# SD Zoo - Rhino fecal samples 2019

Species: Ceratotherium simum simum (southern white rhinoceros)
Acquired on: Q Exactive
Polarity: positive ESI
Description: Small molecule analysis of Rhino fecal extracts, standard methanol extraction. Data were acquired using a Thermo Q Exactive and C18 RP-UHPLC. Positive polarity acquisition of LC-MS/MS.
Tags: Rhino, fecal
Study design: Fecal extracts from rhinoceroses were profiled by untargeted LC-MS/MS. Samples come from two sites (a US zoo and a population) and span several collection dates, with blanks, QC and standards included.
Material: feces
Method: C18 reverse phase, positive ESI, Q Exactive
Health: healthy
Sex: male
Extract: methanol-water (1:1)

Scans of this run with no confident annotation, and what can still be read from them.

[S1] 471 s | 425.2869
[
* 90.977 = 48
* 121.102 = 56 (C9H13+)
* 123.041 = 146 (C5H8NaO2+)
* 137.057 = 64 (C6H10NaO2+)
* 237.109 = 126 (C11H18NaO4+)
* 295.152 = 59 (C14H24NaO5+)
* 425.289 = 999 (C22H42NaO6+ (precursor))
]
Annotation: Ion formula C22H42NaO6+; adduct and structure open. A better scan would help confirm this.
Chance of each structure for C22H42O6 [M+Na]+: Span 40, CCCCCCCCCCCCCCCC(=O)OCC(O)C1OCC(O)C1O 0.24 | other 0.76

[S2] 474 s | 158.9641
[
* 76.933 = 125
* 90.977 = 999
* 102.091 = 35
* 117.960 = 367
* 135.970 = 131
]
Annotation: Likely inorganic or metal-containing ion.

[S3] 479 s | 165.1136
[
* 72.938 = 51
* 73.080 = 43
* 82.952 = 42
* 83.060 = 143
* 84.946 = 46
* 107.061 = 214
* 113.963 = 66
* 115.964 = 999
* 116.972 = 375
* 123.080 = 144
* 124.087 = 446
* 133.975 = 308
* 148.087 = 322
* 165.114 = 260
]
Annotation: Ion formula probably C8H13N4+. Some main peaks are unassigned, so the spectrum may be mixed.

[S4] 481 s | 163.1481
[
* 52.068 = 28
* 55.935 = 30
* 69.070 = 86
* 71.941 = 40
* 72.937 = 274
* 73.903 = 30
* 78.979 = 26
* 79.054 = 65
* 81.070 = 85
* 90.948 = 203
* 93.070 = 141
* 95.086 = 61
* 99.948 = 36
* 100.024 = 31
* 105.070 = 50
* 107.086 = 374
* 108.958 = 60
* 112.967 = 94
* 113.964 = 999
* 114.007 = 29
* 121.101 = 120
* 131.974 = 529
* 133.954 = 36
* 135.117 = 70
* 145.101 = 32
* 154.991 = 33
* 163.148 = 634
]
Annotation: Ion formula C12H19+; adduct and structure open. A better scan would help confirm this. Some main peaks are unassigned, so the spectrum may be mixed.

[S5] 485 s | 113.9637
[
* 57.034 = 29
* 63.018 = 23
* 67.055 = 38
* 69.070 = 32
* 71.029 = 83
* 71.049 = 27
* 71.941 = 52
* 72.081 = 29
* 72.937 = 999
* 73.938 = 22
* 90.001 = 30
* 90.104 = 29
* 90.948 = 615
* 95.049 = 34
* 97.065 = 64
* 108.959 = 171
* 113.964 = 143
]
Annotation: Probably not a sample metabolite as such: iron adduct ion, FeC2H4NO+.

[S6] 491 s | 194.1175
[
* 58.066 = 169 (C3H8N+)
* 107.049 = 30 (C7H7O+ (loss of C4H9NO))
* 135.044 = 597 (C8H7O2+ (loss of C3H9N))
* 136.047 = 24
* 194.118 = 999 (C11H16NO2+ (precursor))
]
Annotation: Tentatively (4-carboxyphenyl)methyl-trimethylazanium, C[N+](C)(C)Cc1ccc(C(=O)O)cc1 (C11H16NO2, [M]+).
Chance of each structure for C11H16NO2 [M]+: (4-carboxyphenyl)methyl-trimethylazanium, C[N+](C)(C)Cc1ccc(C(=O)O)cc1 0.58 | (3-carboxyphenyl)methyl-trimethylazanium, C[N+](C)(C)Cc1cccc(C(=O)O)c1 0.06 | other 0.36

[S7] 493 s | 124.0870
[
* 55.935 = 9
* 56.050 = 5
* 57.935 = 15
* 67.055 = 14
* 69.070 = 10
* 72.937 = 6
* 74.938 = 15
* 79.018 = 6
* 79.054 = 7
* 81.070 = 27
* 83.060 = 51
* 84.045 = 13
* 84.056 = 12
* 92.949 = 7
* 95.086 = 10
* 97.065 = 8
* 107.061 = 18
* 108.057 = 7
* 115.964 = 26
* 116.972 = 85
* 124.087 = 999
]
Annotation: Ion formula C6H10N3+; adduct and structure open. May be an in-source fragment.

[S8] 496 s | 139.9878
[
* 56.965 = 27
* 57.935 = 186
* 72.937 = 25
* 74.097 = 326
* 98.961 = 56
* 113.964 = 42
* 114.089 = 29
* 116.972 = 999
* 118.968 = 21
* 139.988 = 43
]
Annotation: Likely inorganic or metal-containing ion.

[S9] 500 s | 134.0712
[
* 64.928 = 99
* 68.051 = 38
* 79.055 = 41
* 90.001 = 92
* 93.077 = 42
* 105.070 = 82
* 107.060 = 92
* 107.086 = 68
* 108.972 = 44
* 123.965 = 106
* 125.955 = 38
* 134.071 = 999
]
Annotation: Ion formula C7H8N3+; adduct and structure open. A better scan would help confirm this.

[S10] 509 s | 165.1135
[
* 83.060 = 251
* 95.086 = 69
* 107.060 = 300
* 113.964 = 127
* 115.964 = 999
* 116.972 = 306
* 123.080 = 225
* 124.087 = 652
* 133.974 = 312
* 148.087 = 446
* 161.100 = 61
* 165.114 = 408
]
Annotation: Ion formula probably C8H13N4+.

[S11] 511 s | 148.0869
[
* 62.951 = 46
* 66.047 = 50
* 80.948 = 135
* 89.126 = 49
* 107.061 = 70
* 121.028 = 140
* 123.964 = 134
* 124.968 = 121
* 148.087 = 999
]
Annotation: Ion formula probably C8H10N3+.

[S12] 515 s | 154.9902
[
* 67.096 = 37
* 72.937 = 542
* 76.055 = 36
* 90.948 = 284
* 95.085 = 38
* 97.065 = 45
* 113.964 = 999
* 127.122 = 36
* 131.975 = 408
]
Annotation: Likely inorganic or metal-containing ion.

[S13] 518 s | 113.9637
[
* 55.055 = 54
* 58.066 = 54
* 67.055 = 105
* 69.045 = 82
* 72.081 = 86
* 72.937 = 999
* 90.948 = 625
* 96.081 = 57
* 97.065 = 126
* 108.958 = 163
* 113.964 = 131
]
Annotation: Probably not a sample metabolite as such: iron adduct ion, FeC2H4NO+.

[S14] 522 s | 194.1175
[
* 58.066 = 169 (C3H8N+)
* 69.946 = 15
* 70.058 = 17
* 81.080 = 16
* 107.049 = 27 (C7H7O+ (loss of C4H9NO))
* 111.965 = 15
* 119.085 = 20
* 135.044 = 539 (C8H7O2+ (loss of C3H9N))
* 136.048 = 18
* 194.118 = 999 (C11H16NO2+ (precursor))
]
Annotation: Tentatively (4-carboxyphenyl)methyl-trimethylazanium, C[N+](C)(C)Cc1ccc(C(=O)O)cc1 (C11H16NO2, [M]+).
Chance of each structure for C11H16NO2 [M]+: (4-carboxyphenyl)methyl-trimethylazanium, C[N+](C)(C)Cc1ccc(C(=O)O)cc1 0.58 | (3-carboxyphenyl)methyl-trimethylazanium, C[N+](C)(C)Cc1cccc(C(=O)O)c1 0.06 | other 0.36

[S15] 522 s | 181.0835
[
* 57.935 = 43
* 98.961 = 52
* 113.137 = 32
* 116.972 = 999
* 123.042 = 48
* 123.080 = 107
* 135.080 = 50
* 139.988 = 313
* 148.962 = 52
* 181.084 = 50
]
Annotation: Ion formula probably C8H14NaO3+. May be an in-source fragment. Some main peaks are unassigned, so the spectrum may be mixed.

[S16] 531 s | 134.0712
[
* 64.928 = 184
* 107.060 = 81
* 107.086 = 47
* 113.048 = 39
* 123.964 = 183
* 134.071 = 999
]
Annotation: Ion formula probably C7H8N3+.
